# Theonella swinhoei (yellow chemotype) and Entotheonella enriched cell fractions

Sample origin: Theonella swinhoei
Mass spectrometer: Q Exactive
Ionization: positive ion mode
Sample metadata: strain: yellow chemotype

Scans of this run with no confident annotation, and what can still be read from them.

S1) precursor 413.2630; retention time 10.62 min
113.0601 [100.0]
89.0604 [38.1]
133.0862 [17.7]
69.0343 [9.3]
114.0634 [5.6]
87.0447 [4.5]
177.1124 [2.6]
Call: Formula candidates: C21H37N2O6+ 0.13. Small ions: 113.0601 C6H9O2+, 89.0604 C4H9O2+, 69.0343 C4H5O+. Commonly read as 89.0604 (polyethylene glycol unit), though other structures fit.

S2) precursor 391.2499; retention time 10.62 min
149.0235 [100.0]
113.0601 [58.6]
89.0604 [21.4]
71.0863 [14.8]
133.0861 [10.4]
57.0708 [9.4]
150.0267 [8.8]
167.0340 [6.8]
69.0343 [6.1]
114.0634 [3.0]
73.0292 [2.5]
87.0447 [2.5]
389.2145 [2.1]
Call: Formula candidates: C23H35O5+ 0.48. Small ions: 113.0601 C6H9O2+, 89.0604 C4H9O2+, 71.0863 C5H11+, 69.0343 C4H5O+, 57.0708 C4H9+. Commonly read as 89.0604 (polyethylene glycol unit), though other structures fit.

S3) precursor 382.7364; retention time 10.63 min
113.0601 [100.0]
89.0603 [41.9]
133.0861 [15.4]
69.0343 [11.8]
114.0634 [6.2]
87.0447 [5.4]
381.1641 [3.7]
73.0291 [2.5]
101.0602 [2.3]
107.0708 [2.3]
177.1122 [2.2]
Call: Small ions: 113.0601 C6H9O2+, 89.0603 C4H9O2+, 87.0447 C4H7O2+, 69.0343 C4H5O+. Commonly read as 89.0603 (polyethylene glycol unit), though other structures fit.

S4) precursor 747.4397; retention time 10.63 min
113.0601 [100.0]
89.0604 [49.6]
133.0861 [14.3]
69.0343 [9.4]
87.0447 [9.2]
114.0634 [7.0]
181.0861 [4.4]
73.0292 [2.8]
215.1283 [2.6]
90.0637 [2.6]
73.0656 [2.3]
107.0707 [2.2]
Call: Formula candidates: C35H63N4O13+ 0.08. Small ions: 113.0601 C6H9O2+, 89.0604 C4H9O2+, 87.0447 C4H7O2+, 69.0343 C4H5O+. Commonly read as 89.0604 (polyethylene glycol unit), though other structures fit.

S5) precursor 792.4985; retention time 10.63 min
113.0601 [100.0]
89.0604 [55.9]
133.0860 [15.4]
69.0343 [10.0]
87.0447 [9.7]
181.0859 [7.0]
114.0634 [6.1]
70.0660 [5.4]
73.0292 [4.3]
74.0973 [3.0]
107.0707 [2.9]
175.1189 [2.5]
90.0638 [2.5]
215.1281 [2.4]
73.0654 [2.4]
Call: Small ions: 113.0601 C6H9O2+, 89.0604 C4H9O2+, 87.0447 C4H7O2+, 70.0660 C4H8N+, 69.0343 C4H5O+. Commonly read as 89.0604 (polyethylene glycol unit), though other structures fit.

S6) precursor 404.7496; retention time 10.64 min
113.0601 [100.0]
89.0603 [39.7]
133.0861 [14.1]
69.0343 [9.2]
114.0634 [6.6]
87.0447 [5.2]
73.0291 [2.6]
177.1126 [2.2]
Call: Small ions: 113.0601 C6H9O2+, 89.0603 C4H9O2+, 87.0447 C4H7O2+, 69.0343 C4H5O+. Commonly read as 89.0603 (polyethylene glycol unit), though other structures fit.

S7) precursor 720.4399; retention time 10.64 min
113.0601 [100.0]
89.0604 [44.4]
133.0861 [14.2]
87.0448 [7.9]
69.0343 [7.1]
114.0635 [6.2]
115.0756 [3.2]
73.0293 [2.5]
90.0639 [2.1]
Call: Tentatively C=C(C)C(=O)OCCOCCOCCOCCOCCOCCOCCOCCOCCOCCOCCOCCOCCOCCO (C32H62O16, [M+NH4]+).
Possible structures for C32H62O16 [M+NH4]+ (probability): 63% C=C(C)C(=O)OCCOCCOCCOCCOCCOCCOCCOCCOCCOCCOCCOCCOCCOCCO; 37% not listed
Fragment ions: 69.0343 C4H5O+; 87.0448 C4H7O2+; 89.0604 C4H9O2+; 113.0601 C6H9O2+

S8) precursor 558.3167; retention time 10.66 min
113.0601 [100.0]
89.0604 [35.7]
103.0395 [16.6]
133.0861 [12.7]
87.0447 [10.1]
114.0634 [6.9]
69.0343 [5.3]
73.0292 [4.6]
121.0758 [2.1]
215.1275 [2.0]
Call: Likely formula C24H44O13 ([M+NH4]+, ion C24H48NO13+).
Possible structures for C24H44O13 [M+NH4]+ (probability): 12% C=C(C)C(=O)OCCOCCOCCOCCOCCOCCOCCOCCOCCOCC(=O)O; 3% C=C(C)C(=O)OCCOC(=O)COCCOCCOCCOCCOCCOCCOCCOCCO (in silico); 85% not listed
Fragment ions: 69.0343 C4H5O+; 73.0292 C3H5O2+; 87.0447 C4H7O2+; 89.0604 C4H9O2+; 103.0395 C4H7O3+; 113.0601 C6H9O2+
